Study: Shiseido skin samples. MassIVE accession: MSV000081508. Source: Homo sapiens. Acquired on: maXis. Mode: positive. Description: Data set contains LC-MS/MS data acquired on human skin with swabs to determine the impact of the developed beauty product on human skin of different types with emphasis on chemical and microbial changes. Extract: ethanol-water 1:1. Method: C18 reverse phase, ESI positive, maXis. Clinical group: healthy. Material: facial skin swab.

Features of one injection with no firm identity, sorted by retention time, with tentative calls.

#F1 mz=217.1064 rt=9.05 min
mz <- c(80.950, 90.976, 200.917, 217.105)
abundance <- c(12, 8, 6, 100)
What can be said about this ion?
Reads as inorganic or metal-containing ion. This scan alone may not settle the call. Estimated probability 0.78.

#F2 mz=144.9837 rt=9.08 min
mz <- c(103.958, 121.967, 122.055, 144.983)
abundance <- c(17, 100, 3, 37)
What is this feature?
Tentative composition C5H2N2NaS+. This scan alone may not settle the call. Some main peaks are unassigned, so the spectrum may be mixed.

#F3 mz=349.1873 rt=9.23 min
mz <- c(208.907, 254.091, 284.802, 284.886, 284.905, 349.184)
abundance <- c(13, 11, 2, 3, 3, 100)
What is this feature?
Tentative composition C18H23F2N4O+. This scan alone may not settle the call.

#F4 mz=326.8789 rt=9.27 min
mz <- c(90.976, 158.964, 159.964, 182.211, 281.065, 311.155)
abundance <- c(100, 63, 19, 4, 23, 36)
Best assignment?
Reads as inorganic or metal-containing ion. This scan alone may not settle the call. Estimated probability 0.77.

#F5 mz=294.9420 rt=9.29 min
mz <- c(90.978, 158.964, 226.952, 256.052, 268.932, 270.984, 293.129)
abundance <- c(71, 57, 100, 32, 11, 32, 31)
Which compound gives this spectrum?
Reads as inorganic or metal-containing ion. Estimated probability 0.80.

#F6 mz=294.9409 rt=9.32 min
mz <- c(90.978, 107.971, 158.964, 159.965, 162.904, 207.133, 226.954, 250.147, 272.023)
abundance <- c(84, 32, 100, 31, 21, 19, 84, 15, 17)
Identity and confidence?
Reads as salt cluster ion (C4O4F6Na3+). Estimated probability 0.97.

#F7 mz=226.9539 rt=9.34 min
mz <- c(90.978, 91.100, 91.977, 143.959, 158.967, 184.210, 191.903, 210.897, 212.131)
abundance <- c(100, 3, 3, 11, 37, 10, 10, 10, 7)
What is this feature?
Reads as salt cluster ion (C3HO4F3Na3+). This scan alone may not settle the call. Estimated probability 0.95.

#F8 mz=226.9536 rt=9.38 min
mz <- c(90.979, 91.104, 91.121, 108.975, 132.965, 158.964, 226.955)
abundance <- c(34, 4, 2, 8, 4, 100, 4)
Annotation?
Reads as salt cluster ion (C3HO4F3Na3+). This scan alone may not settle the call. Estimated probability 0.95.

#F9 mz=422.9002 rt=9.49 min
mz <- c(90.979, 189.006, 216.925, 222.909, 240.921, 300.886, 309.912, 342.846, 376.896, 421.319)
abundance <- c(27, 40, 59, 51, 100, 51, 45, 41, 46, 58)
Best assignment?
Reads as inorganic or metal-containing ion. This scan alone may not settle the call. Estimated probability 0.73.

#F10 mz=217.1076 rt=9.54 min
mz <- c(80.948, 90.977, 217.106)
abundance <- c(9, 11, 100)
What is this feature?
Reads as inorganic or metal-containing ion. This scan alone may not settle the call. Estimated probability 0.61.

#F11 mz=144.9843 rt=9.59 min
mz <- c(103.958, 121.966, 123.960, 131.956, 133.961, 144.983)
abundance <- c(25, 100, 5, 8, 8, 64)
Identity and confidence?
Tentative composition C5H2N2NaS+. This scan alone may not settle the call. Some main peaks are unassigned, so the spectrum may be mixed.

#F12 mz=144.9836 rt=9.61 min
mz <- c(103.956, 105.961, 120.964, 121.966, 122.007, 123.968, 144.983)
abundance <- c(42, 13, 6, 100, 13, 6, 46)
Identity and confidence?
Reads as inorganic or metal-containing ion. Estimated probability 0.80.

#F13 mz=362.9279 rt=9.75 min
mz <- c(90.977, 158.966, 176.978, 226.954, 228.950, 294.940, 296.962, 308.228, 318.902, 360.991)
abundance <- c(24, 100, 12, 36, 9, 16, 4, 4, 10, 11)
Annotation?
Reads as inorganic or metal-containing ion. Estimated probability 0.80.

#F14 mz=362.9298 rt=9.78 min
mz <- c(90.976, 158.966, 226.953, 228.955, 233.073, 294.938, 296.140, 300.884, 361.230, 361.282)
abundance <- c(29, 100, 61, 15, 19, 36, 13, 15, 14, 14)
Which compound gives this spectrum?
Reads as inorganic or metal-containing ion. This scan alone may not settle the call. Estimated probability 0.78.

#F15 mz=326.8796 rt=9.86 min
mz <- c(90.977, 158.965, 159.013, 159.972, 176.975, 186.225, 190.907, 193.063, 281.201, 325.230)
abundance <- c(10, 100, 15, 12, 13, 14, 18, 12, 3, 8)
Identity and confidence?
Reads as salt cluster ion (C2H4O4Cl2F3Na3K+). This scan alone may not settle the call. Estimated probability 0.93.

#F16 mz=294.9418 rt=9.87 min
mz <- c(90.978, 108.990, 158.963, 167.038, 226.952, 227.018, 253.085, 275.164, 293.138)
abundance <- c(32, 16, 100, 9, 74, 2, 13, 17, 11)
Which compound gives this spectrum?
Reads as salt cluster ion (C4O4F6Na3+). Estimated probability 0.97.

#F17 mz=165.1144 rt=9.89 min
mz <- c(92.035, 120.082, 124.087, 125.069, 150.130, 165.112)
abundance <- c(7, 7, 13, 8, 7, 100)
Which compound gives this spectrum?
Composition C8H13N4+; not identified further. This scan alone may not settle the call.

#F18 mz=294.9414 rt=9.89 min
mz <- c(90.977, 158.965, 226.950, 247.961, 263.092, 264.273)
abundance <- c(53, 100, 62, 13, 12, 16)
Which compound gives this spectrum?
Reads as salt cluster ion (C4O4F6Na3+). Estimated probability 0.97.

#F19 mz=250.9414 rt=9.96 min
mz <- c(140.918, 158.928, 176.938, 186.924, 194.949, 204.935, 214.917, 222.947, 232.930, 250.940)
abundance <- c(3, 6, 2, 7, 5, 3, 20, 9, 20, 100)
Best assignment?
Reads as inorganic or metal-containing ion. Estimated probability 0.80.

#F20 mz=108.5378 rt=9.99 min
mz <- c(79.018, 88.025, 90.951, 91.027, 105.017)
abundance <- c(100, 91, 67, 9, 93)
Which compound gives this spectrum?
Reads as inorganic or metal-containing ion. This scan alone may not settle the call. Estimated probability 0.76.

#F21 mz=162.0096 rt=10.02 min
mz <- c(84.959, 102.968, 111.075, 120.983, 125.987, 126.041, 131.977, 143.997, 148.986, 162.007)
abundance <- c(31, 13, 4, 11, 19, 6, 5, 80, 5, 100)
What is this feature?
Reads as inorganic or metal-containing ion. Estimated probability 0.80.
